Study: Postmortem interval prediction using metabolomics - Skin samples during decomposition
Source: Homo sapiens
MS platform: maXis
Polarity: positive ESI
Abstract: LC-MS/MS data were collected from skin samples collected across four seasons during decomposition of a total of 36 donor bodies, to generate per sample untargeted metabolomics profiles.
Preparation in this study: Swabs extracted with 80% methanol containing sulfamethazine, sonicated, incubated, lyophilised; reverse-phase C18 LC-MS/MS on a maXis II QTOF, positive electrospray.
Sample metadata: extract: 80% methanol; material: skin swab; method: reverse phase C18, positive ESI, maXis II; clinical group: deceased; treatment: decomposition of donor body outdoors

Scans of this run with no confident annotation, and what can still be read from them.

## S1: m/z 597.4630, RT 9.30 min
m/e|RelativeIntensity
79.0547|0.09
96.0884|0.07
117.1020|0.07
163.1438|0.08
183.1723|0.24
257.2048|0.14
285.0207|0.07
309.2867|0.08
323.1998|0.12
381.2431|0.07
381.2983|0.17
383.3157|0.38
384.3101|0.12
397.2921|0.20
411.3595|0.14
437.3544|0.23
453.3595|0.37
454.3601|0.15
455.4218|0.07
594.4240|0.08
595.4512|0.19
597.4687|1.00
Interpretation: By mass alone: 117.1020 C5H13N2O+, 79.0547 C6H7+. No formula scored well. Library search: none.

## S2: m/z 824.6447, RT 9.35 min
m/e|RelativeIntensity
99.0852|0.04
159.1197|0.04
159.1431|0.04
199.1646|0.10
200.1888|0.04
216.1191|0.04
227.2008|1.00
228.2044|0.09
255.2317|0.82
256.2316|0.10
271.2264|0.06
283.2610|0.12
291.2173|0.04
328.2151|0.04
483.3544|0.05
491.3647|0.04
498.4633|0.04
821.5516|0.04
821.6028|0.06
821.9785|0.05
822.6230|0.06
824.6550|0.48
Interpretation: Best ion formula, uncertain: C44H90NO12+. Estimated probability 0.66.
Candidates for C44H86O12 [M+NH4]+, with the chance of each: CCCCCCCCCCCCCC(=O)OCCOCCOCCOCCOCCOCCOCCOCCOCCOC(=O)CCCCCCCCCCC (in silico), p=22%; not listed, p=78%
Peak assignments: 227.2008 C14H27O2+; 255.2317 C16H31O2+; 271.2264 C16H31O3+; 283.2610 C18H35O2+; 483.3544 C24H51O9+; 824.6550 C44H90NO12+ (precursor)

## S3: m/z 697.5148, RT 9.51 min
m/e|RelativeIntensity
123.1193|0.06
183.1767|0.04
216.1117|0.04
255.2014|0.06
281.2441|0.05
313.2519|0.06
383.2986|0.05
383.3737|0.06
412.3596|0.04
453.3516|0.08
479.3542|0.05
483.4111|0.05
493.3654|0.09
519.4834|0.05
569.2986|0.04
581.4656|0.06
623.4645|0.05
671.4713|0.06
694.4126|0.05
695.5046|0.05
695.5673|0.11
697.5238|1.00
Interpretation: Best ion formula, uncertain: C38H74NaO9+. This ion alone may not settle the call.
